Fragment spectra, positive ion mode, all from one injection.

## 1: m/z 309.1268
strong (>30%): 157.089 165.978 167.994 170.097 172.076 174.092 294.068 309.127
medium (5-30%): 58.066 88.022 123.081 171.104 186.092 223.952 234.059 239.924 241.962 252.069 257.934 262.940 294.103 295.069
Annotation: Fragments with one fitting formula: 58.066 C3H8N+. No formula scored well. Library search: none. RT = 900 s

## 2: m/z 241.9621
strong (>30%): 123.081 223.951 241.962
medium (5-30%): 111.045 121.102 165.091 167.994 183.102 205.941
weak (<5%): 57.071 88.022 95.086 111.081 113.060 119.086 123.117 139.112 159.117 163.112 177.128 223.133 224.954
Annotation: Precursor loses H2O to 223.951. No formula scored well. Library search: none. RT = 896 s

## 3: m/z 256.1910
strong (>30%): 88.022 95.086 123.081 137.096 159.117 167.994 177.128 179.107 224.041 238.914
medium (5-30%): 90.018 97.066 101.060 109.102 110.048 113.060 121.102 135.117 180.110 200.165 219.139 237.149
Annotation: Best ion formula, uncertain: C14H26NO3+. Confidence 0.81. RT = 899 s.
Assigned peaks: 200.165: C11H22NO2+ loss of C3H4O; 179.107: C11H15O2+ loss of C3H11NO; 177.128: C12H17O+ loss of C2H9NO2; 159.117: C12H15+ loss of C2H11NO3; 137.096: C9H13O+; 135.117: C10H15+; 123.081: C8H11O+; 121.102: C9H13+; 113.060: C6H9O2+; 109.102: C8H13+; 101.060: C5H9O2+; 97.066: C6H9O+; 95.086: C7H11+

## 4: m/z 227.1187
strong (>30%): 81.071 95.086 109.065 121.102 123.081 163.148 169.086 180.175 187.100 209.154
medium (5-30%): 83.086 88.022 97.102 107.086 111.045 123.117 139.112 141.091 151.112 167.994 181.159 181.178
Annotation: Fragments with one fitting formula: 163.148 C12H19+, 123.117 C9H15+, 123.081 C8H11O+, 121.102 C9H13+, 109.065 C7H9O+, 107.086 C8H11+, 97.102 C7H13+, 95.086 C7H11+, 83.086 C6H11+, 81.071 C6H9+. No formula scored well. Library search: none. RT = 898 s

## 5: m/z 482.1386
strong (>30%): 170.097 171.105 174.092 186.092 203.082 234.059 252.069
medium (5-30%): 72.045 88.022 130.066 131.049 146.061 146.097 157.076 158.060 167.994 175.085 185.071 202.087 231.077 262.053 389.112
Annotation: Fragments with one fitting formula: 157.076 C10H9N2+, 146.097 C10H12N+, 130.066 C9H8N+, 72.045 C3H6NO+. Candidate ion formulas, none certain: C24H24N3O6S+ (97% of fragment height). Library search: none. RT = 895 s

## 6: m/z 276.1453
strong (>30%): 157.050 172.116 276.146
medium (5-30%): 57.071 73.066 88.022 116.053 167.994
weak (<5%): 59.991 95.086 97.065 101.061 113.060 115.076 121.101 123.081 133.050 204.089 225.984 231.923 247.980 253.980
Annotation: Precursor loses C8H13NO5 to 73.066. Fragments with one fitting formula: 123.081 C8H11O+, 115.076 C6H11O2+, 101.061 C5H9O2+, 97.065 C6H9O+, 73.066 C4H9O+, 57.071 C4H9+. No formula scored well. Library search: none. RT = 897 s

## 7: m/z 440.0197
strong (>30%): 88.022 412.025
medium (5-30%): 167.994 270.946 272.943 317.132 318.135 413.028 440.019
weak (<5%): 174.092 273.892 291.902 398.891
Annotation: Precursor loses CO to 412.025. Candidate ion formulas, none certain: C14H15N3NaO8S2+ (68% of fragment height). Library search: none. RT = 898 s

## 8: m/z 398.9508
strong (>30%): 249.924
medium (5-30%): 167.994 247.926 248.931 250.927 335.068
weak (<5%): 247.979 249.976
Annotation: Likely inorganic or metal-containing ion. Confidence 0.65. RT = 899 s

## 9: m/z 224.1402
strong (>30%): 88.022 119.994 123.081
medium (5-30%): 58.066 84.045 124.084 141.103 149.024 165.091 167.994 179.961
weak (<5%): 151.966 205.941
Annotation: Fragments with one fitting formula: 123.081 C8H11O+, 84.045 C4H6NO+, 58.066 C3H8N+. No formula scored well. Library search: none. RT = 900 s

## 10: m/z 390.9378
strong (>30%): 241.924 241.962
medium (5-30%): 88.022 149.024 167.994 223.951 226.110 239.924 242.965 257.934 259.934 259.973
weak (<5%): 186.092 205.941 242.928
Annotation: Likely inorganic or metal-containing ion. Confidence 0.65. RT = 898 s

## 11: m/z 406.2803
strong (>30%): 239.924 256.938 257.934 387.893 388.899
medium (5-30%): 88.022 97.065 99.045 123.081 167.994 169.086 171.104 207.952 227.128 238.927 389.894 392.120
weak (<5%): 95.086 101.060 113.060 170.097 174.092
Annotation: Fragments with one fitting formula: 99.045 C5H7O2+, 97.065 C6H9O+. No formula scored well. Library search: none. RT = 894 s

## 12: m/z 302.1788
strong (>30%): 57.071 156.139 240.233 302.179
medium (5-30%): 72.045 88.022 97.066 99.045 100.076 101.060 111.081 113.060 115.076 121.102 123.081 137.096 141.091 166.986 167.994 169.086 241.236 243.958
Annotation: Fragments with one fitting formula: 123.081 C8H11O+, 121.102 C9H13+, 115.076 C6H11O2+, 113.060 C6H9O2+, 111.081 C7H11O+, 101.060 C5H9O2+, 100.076 C5H10NO+, 99.045 C5H7O2+, 97.066 C6H9O+, 72.045 C3H6NO+, 57.071 C4H9+. No formula scored well. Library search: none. RT = 895 s

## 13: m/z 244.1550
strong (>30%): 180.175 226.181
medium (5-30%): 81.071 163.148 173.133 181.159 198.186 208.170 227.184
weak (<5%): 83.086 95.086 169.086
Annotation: Fragments with one fitting formula: 81.071 C6H9+. No formula scored well. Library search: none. RT = 898 s

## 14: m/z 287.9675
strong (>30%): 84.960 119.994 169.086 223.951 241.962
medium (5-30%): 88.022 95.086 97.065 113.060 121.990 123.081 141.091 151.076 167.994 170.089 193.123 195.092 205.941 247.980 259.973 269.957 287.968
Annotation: Precursor loses H2O to 269.957, CO to 259.973, CH2O2 to 241.962, CH2O2 + H2O to 223.951. No formula scored well. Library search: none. RT = 898 s

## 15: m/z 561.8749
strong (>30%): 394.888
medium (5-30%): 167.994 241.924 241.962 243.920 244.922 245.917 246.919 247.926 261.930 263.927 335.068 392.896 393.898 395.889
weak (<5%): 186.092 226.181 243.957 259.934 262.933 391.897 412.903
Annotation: Likely inorganic or metal-containing ion. Confidence 0.65. RT = 898 s

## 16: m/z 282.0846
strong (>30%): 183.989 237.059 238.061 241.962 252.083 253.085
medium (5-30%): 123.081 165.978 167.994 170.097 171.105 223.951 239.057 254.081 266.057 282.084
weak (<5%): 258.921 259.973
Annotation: Fragments with one fitting formula: 123.081 C8H11O+. No formula scored well. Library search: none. RT = 897 s

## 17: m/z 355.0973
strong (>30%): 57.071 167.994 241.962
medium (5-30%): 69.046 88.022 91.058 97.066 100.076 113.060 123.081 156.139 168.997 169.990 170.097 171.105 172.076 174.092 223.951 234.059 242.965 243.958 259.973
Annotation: Fragments with one fitting formula: 123.081 C8H11O+, 113.060 C6H9O2+, 100.076 C5H10NO+, 97.066 C6H9O+, 69.046 C3H5N2+, 57.071 C4H9+. No formula scored well. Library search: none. RT = 897 s

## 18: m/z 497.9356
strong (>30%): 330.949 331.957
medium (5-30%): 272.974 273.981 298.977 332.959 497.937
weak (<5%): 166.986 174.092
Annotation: Likely inorganic or metal-containing ion. Confidence 0.80. RT = 895 s

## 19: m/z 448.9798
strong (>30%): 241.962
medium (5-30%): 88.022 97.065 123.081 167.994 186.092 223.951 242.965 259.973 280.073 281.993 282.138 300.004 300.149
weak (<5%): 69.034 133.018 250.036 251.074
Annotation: Fragments with one fitting formula: 123.081 C8H11O+, 97.065 C6H9O+. No formula scored well. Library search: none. RT = 896 s

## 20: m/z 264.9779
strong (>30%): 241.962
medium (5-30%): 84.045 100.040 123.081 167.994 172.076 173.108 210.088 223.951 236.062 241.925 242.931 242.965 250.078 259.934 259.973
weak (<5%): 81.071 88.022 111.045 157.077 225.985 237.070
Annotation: No formula scored well. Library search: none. RT = 900 s

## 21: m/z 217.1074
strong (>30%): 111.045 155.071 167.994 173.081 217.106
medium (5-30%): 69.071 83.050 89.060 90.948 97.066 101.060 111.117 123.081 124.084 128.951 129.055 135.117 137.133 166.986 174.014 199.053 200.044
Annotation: Best ion formula, uncertain: C10H17O5+. Confidence 0.57. RT = 894 s.
Assigned peaks: 217.106: C10H17O5+ precursor; 173.081: C8H13O4+ loss of C2H4O; 155.071: C8H11O3+ loss of C2H6O2; 129.055: C6H9O3+ loss of C4H8O2; 123.081: C8H11O+ loss of C2H6O4; 111.117: C8H15+; 111.045: C6H7O2+; 101.060: C5H9O2+; 97.066: C6H9O+; 89.060: C4H9O2+; 83.050: C5H7O+; 69.071: C5H9+

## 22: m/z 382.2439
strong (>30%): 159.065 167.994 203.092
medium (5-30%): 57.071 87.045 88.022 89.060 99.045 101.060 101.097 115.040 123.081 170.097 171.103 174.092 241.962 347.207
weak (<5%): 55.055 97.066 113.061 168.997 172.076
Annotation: Best ion formula, uncertain: C17H36NO8+. Confidence 0.57. RT = 897 s.
Assigned peaks: 347.207: C17H31O7+ loss of H2O + NH3; 203.092: C9H15O5+; 172.076: C11H10NO+; 159.065: C7H11O4+; 123.081: C8H11O+; 115.040: C5H7O3+; 113.061: C6H9O2+; 101.097: C6H13O+; 101.060: C5H9O2+; 99.045: C5H7O2+; 97.066: C6H9O+; 89.060: C4H9O2+; 87.045: C4H7O2+; 57.071: C4H9+; 55.055: C4H7+

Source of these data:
Source given for the study: environmental samples
Material: fracking fluid
Method: amino acid targeted analysis
Dataset: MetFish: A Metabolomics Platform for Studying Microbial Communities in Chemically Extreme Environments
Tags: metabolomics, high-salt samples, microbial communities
